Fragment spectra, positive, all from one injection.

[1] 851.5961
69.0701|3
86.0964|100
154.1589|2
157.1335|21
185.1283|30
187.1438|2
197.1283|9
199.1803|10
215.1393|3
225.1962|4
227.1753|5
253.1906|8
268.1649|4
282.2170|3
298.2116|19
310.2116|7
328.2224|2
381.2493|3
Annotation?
Low-mass fragments fit 157.1335 C8H17N2O+, 86.0964 C5H12N+. No formula scored well. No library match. Eluted at 6.2 min.

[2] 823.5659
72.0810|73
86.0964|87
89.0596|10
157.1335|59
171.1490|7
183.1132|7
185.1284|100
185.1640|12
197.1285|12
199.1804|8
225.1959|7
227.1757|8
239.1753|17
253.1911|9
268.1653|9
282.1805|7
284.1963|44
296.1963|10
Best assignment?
Low-mass fragments fit 171.1490 C9H19N2O+, 157.1335 C8H17N2O+, 89.0596 C4H9O2+, 86.0964 C5H12N+, 72.0810 C4H10N+. No formula scored well. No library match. Eluted at 5.8 min.

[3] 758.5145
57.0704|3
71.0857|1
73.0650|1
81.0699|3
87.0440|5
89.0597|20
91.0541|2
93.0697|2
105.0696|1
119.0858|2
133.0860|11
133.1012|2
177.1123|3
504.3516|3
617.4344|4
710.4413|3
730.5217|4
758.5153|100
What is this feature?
Neutral losses: CO to 730.5217. Low-mass fragments fit 119.0858 C9H11+, 105.0696 C8H9+, 93.0697 C7H9+, 91.0541 C7H7+, 89.0597 C4H9O2+, 87.0440 C4H7O2+, 81.0699 C6H9+, 73.0650 C4H9O+, 71.0857 C5H11+, 57.0704 C4H9+. No formula scored well. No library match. Eluted at 6.0 min.

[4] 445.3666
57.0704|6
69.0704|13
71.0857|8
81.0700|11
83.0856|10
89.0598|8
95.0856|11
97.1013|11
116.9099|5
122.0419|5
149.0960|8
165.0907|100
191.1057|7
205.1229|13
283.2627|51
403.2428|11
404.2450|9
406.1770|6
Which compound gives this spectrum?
C29H49O3+; most likely C29H48O3 as [M+H]+. No structure assigned. Likely class: Prenol lipids. Estimated probability 0.72. Eluted at 7.9 min.
Ranked candidates for C29H48O3 [M+H]+: Cc1c(C)c2c(c(C)c1O)CC(=O)C(C)(CCCC(C)CCCC(C)CCCC(C)C)O2 (13%); Cc1c(C)c2c(c(C)c1O)CCC(C)(CCCC(C)CCCC(C)CCCC1(C)CO1)O2 (in silico) (3%); none of these (84%)
Peak assignments: m/z 283.2627 C18H35O2+; m/z 205.1229 C13H17O2+; m/z 191.1057 C12H15O2+; m/z 165.0907 C10H13O2+; m/z 149.0960 C10H13O+; m/z 97.1013 C7H13+; m/z 95.0856 C7H11+; m/z 83.0856 C6H11+; m/z 81.0700 C6H9+; m/z 71.0857 C5H11+; m/z 69.0704 C5H9+; m/z 57.0704 C4H9+

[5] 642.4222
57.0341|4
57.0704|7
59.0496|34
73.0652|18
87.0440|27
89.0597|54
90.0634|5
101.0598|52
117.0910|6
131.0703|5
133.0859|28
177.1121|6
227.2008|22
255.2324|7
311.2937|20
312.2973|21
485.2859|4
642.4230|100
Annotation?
Low-mass fragments fit 131.0703 C6H11O3+, 117.0910 C6H13O2+, 101.0598 C5H9O2+, 89.0597 C4H9O2+, 87.0440 C4H7O2+, 73.0652 C4H9O+, 59.0496 C3H7O+, 57.0704 C4H9+. Formula candidates: C34H60NO10+ 0.27. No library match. Eluted at 8.5 min.

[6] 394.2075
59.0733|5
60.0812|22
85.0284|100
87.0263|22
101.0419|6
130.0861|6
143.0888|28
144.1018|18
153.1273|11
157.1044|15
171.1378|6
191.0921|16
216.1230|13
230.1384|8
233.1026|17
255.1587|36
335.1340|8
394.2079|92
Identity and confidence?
Formula candidates: C18H36NO4S2+ 0.72; C17H32NO9+ 0.27. The first would be C18H35NO4S2 as [M+H]+. Assuming C18H36NO4S2+: fragments: 335.1340 C15H27O4S2+, 255.1587 C14H23O4+, 233.1026 C11H21OS2+, 230.1384 C11H20NO4+, 216.1230 C10H18NO4+, 191.0921 C9H19S2+, 171.1378 C10H19O2+, 157.1044 C9H17S+, 153.1273 C10H17O+, 144.1018 C7H14NO2+, 143.0888 C8H15S+, 130.0861 C6H12NO2+, 101.0419 C5H9S+, 87.0263 C4H7S+, 85.0284 C4H5O2+, 60.0812 C3H10N+. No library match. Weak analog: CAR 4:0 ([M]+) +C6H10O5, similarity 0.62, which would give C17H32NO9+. Eluted at 5.7 min.

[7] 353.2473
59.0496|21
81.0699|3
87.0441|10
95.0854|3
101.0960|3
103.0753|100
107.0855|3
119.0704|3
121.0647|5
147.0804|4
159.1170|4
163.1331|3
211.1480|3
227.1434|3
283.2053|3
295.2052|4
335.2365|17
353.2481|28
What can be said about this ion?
Tentative composition C24H33O2+. A better scan would help confirm this. Estimated probability 0.81. Eluted at 5.5 min.
Peak assignments: m/z 353.2481 C24H33O2+ precursor; m/z 335.2365 C24H31O+ loss of H2O; m/z 159.1170 C12H15+; m/z 147.0804 C10H11O+; m/z 121.0647 C8H9O+; m/z 103.0753 C5H11O2+; m/z 87.0441 C4H7O2+; m/z 59.0496 C3H7O+

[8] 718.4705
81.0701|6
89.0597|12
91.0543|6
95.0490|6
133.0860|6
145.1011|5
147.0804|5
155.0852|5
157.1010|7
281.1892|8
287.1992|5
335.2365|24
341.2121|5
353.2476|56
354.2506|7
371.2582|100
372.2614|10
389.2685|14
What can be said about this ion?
Low-mass fragments fit 157.1010 C12H13+, 155.0852 C12H11+, 145.1011 C11H13+, 95.0490 C6H7O+, 91.0543 C7H7+, 89.0597 C4H9O2+, 81.0701 C6H9+. No formula scored well. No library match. Eluted at 5.5 min.

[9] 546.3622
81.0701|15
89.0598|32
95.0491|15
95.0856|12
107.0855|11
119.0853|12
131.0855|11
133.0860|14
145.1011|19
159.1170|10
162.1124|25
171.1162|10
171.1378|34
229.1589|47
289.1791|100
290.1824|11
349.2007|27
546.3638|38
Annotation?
Tentative composition C28H52NO9+. This ion alone may not settle the call. Estimated probability 0.62. Eluted at 5.3 min.
Peak assignments: m/z 546.3638 C28H52NO9+ precursor; m/z 289.1791 C18H25O3+; m/z 229.1589 C16H21O+; m/z 171.1378 C10H19O2+; m/z 171.1162 C13H15+; m/z 162.1124 C7H16NO3+; m/z 159.1170 C12H15+; m/z 145.1011 C11H13+; m/z 131.0855 C10H11+; m/z 119.0853 C9H11+; m/z 107.0855 C8H11+; m/z 95.0856 C7H11+; m/z 95.0491 C6H7O+; m/z 89.0598 C4H9O2+; m/z 81.0701 C6H9+

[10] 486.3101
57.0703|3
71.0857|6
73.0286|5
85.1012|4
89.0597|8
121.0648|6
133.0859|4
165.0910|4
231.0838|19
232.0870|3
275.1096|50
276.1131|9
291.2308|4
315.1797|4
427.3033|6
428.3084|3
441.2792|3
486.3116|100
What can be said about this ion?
Low-mass fragments fit 121.0648 C8H9O+, 89.0597 C4H9O2+, 85.1012 C6H13+, 73.0286 C3H5O2+, 71.0857 C5H11+, 57.0703 C4H9+. No formula scored well. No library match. Eluted at 7.3 min.

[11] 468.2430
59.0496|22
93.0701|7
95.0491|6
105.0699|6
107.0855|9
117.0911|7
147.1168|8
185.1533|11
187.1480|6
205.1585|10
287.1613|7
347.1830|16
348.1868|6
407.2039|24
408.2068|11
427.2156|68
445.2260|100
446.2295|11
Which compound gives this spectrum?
Low-mass fragments fit 147.1168 C11H15+, 117.0911 C6H13O2+, 107.0855 C8H11+, 105.0699 C8H9+, 95.0491 C6H7O+, 93.0701 C7H9+, 59.0496 C3H7O+. No formula scored well. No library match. Eluted at 5.5 min.

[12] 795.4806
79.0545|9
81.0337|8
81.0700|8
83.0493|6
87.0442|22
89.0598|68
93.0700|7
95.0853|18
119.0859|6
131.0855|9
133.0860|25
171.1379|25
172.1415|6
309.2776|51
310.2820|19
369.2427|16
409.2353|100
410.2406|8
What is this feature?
Tentative composition C48H68NaO8+. This ion alone may not settle the call. Estimated probability 0.74. Eluted at 5.3 min.
Peak assignments: m/z 409.2353 C24H34NaO4+; m/z 369.2427 C24H33O3+; m/z 309.2776 C20H37O2+; m/z 171.1379 C10H19O2+; m/z 131.0855 C10H11+; m/z 119.0859 C9H11+; m/z 95.0853 C7H11+; m/z 93.0700 C7H9+; m/z 87.0442 C4H7O2+; m/z 83.0493 C5H7O+; m/z 81.0700 C6H9+; m/z 81.0337 C5H5O+; m/z 79.0545 C6H7+

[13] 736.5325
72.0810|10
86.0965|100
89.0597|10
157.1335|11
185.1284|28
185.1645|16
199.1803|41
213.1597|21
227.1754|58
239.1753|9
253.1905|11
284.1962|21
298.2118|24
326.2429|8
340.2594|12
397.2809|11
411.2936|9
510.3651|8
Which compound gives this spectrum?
Low-mass fragments fit 157.1335 C8H17N2O+, 89.0597 C4H9O2+, 86.0965 C5H12N+, 72.0810 C4H10N+. No formula scored well. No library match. Eluted at 6.0 min.

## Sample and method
Species: Homo sapiens
Acquired on: Q Exactive
Study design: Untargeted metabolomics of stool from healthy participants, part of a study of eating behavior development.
Material: stool
Extract: ethanol-water (9:1)
Clinical group: healthy
Method: C18 RP-UHPLC, Q Exactive, positive mode
Title: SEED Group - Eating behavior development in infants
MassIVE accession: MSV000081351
